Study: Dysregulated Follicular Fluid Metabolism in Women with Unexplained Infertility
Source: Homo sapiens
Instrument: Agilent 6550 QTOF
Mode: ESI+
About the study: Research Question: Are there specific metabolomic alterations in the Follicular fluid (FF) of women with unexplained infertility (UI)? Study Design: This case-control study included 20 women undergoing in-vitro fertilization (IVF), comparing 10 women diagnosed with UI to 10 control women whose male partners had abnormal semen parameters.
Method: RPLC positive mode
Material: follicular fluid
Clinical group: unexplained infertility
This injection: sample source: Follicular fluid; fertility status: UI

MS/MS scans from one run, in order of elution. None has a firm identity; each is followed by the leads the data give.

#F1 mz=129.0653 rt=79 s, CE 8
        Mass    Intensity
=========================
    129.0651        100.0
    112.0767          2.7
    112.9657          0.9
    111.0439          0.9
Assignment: Likely formula C5H8N2O2 ([M+H]+, ion C5H9N2O2+).

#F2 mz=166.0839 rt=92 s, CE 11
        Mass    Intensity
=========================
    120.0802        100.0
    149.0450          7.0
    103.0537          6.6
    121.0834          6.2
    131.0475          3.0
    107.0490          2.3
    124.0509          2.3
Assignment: The ion is C9H12NO2+.
Ranked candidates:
- Cinnamic acid, O=C(O)C=Cc1ccccc1 as [M+NH4]+ 0.30
- Phenylalanine, NC(Cc1ccccc1)C(=O)O as [M+H]+ 0.08
- something else 0.62
Fragment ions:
- 103.0537 = C8H7+ (loss of CH5NO2)
- 120.0802 = C8H10N+ (loss of CH2O2)

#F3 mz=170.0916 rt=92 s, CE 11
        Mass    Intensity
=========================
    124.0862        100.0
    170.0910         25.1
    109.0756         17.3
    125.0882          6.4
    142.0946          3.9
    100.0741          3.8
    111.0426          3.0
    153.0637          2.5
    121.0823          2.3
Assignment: Tentative composition C7H12N3O2+. This spectrum alone may not be enough to confirm it.
Ranked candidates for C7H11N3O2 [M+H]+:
- 1-Methyl-L-histidine, Cn1cnc(CC(N)C(=O)O)c1 0.54
- something else 0.46
Fragment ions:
- 109.0756 = C6H9N2+ (loss of CH3NO2)
- 124.0862 = C6H10N3+ (loss of CH2O2)
- 170.0910 = C7H12N3O2+ precursor

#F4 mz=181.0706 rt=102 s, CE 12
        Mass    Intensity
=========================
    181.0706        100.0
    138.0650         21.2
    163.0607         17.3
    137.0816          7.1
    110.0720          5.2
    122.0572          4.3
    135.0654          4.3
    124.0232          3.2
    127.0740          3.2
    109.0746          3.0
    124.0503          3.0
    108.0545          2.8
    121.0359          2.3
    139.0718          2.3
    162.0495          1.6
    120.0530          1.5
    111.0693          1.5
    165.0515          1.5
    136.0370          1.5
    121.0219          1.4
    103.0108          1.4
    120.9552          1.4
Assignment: Likely Theobromine, Cn1cnc2c1c(=O)[nH]c(=O)n2C (C7H8N4O2, [M+H]+).
Ranked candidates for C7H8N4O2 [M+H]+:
- Theobromine, Cn1cnc2c1c(=O)[nH]c(=O)n2C 0.75
- 1-methyl-7,8-dihydropteridine-2,4-dione, Cn1c2c(c(=O)[nH]c1=O)N=CCN2 0.04
- something else 0.21
Fragment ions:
- 108.0545 = C5H6N3+ (loss of C2H3NO2)
- 109.0746 = C6H9N2+ (loss of CN2O2)
- 122.0572 = C5H6N4+•
- 124.0503 = C5H6N3O+ (loss of C2H3NO)
- 135.0654 = C6H7N4+ (loss of CH2O2)
- 137.0816 = C6H9N4+ (loss of CO2)
- 138.0650 = C6H8N3O+ (loss of HNCO)
- 163.0607 = C7H7N4O+ (loss of H2O)
- 181.0706 = C7H9N4O2+ precursor

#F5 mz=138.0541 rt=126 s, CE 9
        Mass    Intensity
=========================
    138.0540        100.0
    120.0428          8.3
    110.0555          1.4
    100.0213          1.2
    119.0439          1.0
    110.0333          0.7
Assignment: The ion is C7H8NO2+. This scan alone may not settle the call.
Fragment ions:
- 120.0428 = C7H6NO+ (loss of H2O)
- 138.0540 = C7H8NO2+ precursor

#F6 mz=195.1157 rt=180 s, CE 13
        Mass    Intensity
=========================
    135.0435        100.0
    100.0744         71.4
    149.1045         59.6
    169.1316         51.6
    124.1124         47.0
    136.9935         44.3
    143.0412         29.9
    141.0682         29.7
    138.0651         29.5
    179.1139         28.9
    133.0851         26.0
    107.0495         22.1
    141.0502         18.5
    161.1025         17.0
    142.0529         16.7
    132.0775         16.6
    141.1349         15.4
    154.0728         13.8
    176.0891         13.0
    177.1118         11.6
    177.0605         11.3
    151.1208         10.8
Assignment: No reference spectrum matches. Formula: undetermined.

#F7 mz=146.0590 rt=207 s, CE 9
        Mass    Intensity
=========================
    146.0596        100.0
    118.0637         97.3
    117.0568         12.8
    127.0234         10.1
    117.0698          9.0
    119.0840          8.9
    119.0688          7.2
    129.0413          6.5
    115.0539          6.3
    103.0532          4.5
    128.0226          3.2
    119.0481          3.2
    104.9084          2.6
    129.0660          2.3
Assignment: Tentative composition C9H8NO+. This spectrum alone may not be enough to confirm it.
Fragment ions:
- 103.0532 = C8H7+ (loss of HNCO)
- 117.0568 = C8H7N+•
- 118.0637 = C8H8N+ (loss of CO)
- 146.0596 = C9H8NO+ precursor

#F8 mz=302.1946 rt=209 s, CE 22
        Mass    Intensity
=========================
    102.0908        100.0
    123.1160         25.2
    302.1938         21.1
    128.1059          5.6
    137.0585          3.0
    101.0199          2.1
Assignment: Tentatively CC1(C)CC(OC(=O)CCC(=O)O)CC(C)(C)N1CCO (C15H27NO5, [M+H]+).
Ranked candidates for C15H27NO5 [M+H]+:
- CC1(C)CC(OC(=O)CCC(=O)O)CC(C)(C)N1CCO 0.65
- CC1(C)CC(O)CC(C)(C)N1CCOC(=O)CCC(=O)O 0.05
- CCON1C(C)(C)CC(OC(=O)CCC(=O)O)CC1(C)C 0.04
- CC(O)N1C(C)(C)CC(OC(=O)CCC(=O)O)CC1(C)C 0.03
- something else 0.23
Fragment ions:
- 102.0908 = C5H12NO+
- 123.1160 = C9H15+ (loss of C6H13NO5)
- 128.1059 = C7H14NO+ (loss of C8H14O4)
- 302.1938 = C15H28NO5+ precursor

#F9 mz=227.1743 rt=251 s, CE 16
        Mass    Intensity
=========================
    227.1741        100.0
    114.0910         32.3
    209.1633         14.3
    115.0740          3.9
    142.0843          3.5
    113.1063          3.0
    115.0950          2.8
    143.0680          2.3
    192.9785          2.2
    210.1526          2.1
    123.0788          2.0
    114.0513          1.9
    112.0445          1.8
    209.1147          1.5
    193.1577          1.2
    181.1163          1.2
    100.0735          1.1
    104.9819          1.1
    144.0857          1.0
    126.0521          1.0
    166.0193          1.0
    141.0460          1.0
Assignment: Tentative composition C12H23N2O2+. This spectrum alone may not be enough to confirm it.
Fragment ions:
- 113.1063 = C6H13N2+ (loss of C6H10O2)
- 114.0910 = C6H12NO+ (loss of C6H11NO)
- 115.0740 = C6H11O2+ (loss of C6H12N2)
- 123.0788 = C8H11O+ (loss of C4H12N2O)
- 209.1633 = C12H21N2O+ (loss of H2O)
- 227.1741 = C12H23N2O2+ precursor

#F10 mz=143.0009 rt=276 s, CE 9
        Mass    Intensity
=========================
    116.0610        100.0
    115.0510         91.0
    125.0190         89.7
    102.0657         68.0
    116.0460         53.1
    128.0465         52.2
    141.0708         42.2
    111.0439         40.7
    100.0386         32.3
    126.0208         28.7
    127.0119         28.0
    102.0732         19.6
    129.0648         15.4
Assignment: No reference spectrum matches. Formula: undetermined.

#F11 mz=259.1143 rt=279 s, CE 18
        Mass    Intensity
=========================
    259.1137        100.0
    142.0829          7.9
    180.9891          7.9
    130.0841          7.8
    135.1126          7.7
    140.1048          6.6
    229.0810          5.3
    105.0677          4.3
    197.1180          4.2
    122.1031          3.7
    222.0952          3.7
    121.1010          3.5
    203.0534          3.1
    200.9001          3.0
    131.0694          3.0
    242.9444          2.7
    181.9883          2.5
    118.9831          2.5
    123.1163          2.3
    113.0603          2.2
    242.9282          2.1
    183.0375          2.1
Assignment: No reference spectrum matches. Formula: undetermined. Small ions: 131.0694 C6H11O3+, 121.1010 C9H13+.

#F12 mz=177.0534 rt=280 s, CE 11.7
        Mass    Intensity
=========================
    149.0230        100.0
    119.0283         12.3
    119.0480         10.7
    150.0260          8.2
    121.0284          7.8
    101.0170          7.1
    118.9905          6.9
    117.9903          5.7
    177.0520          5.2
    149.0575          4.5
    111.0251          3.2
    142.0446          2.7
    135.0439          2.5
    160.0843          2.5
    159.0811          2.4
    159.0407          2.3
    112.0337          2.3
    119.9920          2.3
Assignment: Tentatively Monoethyl phthalate, CCOC(=O)c1ccccc1C(=O)O (C10H10O4, [M+H-H2O]+). This spectrum alone may not be enough to confirm it.
Ranked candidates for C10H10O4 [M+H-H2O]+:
- Monoethyl phthalate, CCOC(=O)c1ccccc1C(=O)O 0.51
- something else 0.49
Fragment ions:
- 119.0480 = C8H7O+ (loss of C2H2O2)
- 121.0284 = C7H5O2+ (loss of C3H4O)
- 149.0230 = C8H5O3+ (loss of C2H4)
- 177.0520 = C10H9O3+ precursor

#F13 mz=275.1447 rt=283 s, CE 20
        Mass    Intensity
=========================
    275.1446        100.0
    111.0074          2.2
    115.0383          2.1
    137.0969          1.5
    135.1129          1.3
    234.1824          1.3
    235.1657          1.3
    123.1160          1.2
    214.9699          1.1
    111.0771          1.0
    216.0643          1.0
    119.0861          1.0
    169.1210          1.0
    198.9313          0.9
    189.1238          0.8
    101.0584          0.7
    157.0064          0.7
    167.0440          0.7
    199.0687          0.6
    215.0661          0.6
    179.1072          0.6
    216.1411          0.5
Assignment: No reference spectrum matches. Formula: undetermined. Small ions: 123.1160 C9H15+.

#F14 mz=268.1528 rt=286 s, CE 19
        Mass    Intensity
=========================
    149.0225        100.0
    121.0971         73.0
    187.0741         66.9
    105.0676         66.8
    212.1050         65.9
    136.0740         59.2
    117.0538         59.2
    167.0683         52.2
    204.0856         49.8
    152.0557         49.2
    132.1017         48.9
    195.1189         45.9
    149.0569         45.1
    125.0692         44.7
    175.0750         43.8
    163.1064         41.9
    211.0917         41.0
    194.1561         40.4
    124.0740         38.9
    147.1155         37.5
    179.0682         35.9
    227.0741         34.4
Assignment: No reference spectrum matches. Formula: undetermined. Small ions: 147.1155 C11H15+, 132.1017 C6H14NO2+, 117.0538 C5H9O3+.

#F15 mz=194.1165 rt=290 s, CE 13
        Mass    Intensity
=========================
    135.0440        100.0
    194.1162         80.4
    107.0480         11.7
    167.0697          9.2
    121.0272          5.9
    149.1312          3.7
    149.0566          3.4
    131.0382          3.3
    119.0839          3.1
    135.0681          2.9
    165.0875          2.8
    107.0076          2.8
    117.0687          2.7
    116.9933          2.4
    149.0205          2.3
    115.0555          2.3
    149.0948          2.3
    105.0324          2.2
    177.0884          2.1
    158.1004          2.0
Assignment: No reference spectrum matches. Formula: undetermined. Mass differences fit C3H9N to 135.0440.

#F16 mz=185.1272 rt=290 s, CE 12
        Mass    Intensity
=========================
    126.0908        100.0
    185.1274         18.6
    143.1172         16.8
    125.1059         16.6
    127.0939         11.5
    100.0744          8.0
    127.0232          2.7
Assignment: Likely formula C9H16N2O2 ([M+H]+, ion C9H17N2O2+).
Ranked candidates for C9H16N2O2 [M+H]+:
- N-[3-(2-oxopyrrolidin-1-yl)propyl]acetamide, CC(=O)NCCCN1CCCC1=O 0.15
- something else 0.85
Fragment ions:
- 100.0744 = C5H10NO+ (loss of C4H7NO)
- 125.1059 = C7H13N2+ (loss of C2H4O2)
- 126.0908 = C7H12NO+ (loss of C2H5NO)
- 143.1172 = C7H15N2O+ (loss of C2H2O)
- 185.1274 = C9H17N2O2+ precursor

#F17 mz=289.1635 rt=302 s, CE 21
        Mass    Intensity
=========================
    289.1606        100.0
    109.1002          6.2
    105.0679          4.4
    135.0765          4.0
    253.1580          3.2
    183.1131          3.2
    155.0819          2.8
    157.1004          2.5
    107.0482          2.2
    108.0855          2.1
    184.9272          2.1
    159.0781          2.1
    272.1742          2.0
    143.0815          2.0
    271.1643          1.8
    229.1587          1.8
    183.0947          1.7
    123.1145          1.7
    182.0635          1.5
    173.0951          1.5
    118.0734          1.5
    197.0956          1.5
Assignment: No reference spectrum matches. Formula: undetermined. Mass differences fit C6H12O6 to 109.1002. Small ions: 109.1002 C8H13+.

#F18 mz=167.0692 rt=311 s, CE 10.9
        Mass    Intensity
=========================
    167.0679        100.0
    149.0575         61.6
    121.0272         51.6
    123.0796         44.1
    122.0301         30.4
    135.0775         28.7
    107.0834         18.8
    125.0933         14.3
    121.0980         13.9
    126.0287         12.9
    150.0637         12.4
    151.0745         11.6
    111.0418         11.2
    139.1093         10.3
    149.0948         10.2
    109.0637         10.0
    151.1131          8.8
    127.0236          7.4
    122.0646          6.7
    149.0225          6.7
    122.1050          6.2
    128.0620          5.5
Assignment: The ion is C9H11O3+. Possibly formed in the source.

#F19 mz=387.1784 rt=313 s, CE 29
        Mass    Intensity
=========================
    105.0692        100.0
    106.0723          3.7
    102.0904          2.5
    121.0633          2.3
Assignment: [M+H]+ of C22H26O6; a weak lead is Cc1ccc(C2OC3COC(c4ccc(C)cc4)OC3C(C(O)CO)O2)cc1 or something close to it.
Ranked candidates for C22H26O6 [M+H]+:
- Cc1ccc(C2OC3COC(c4ccc(C)cc4)OC3C(C(O)CO)O2)cc1 0.48
- Cc1ccc(C2OCC(C3OC(c4ccc(C)cc4)OC3C(O)CO)O2)cc1 0.05
- Cc1ccc(C2OCC(C(O)C(O)C3COC(c4ccc(C)cc4)O3)O2)cc1 0.04
- something else 0.43
Fragment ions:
- 105.0692 = C8H9+

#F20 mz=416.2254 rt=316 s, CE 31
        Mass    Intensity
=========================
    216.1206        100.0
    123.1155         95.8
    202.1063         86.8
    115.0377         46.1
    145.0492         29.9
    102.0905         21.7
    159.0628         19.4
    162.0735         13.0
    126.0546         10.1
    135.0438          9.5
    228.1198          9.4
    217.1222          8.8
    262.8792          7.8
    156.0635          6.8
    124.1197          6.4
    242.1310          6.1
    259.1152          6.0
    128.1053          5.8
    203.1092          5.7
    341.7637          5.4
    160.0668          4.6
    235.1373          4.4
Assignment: Likely formula C20H33NO8 ([M+H]+, ion C20H34NO8+).
Ranked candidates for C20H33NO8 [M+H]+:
- COC(=O)CCC(=O)OC1CC(C)(C)N(CCOC(=O)CCC(=O)O)C(C)(C)C1 (in silico) 0.21
- something else 0.79
Fragment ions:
- 102.0905 = C5H12NO+
- 115.0377 = C5H7O3+
- 123.1155 = C9H15+
- 126.0546 = C6H8NO2+
- 128.1053 = C7H14NO+
- 135.0438 = C8H7O2+
- 145.0492 = C6H9O4+
- 202.1063 = C9H16NO4+
- 259.1152 = C12H19O6+ (loss of C8H15NO2)

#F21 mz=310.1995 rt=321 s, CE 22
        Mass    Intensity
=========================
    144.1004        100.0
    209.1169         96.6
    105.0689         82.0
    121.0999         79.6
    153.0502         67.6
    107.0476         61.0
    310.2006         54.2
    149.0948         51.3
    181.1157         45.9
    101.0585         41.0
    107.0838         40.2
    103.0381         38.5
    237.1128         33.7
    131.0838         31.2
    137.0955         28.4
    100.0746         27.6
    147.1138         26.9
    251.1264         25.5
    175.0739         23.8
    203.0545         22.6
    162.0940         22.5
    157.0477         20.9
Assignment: A weak lead: CAR 10:3, C17H27NO4, [M+H]+.
Fragment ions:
- 100.0746 = C5H10NO+
- 101.0585 = C5H9O2+
- 103.0381 = C4H7O3+
- 105.0689 = C8H9+
- 107.0476 = C7H7O+
- 121.0999 = C9H13+ (loss of C8H15NO4)
- 131.0838 = C10H11+ (loss of C7H17NO4)
- 137.0955 = C9H13O+ (loss of C8H15NO3)
- 144.1004 = C7H14NO2+ (loss of C10H14O2)
- 149.0948 = C10H13O+ (loss of C7H15NO3)
- 157.0477 = C7H9O4+ (loss of C10H19N)
- 209.1169 = C12H17O3+ (loss of C5H11NO)
- 251.1264 = C14H19O4+ (loss of C3H9N)
- 310.2006 = C17H28NO4+ precursor

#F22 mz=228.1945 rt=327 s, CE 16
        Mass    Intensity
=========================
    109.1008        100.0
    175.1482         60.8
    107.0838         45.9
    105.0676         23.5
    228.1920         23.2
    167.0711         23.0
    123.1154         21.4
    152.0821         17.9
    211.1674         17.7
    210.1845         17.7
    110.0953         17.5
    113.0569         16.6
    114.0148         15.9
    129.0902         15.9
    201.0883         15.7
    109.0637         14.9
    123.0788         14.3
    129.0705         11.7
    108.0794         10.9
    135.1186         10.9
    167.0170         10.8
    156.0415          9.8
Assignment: Tentative composition C13H26NO2+. This spectrum alone may not be enough to confirm it.
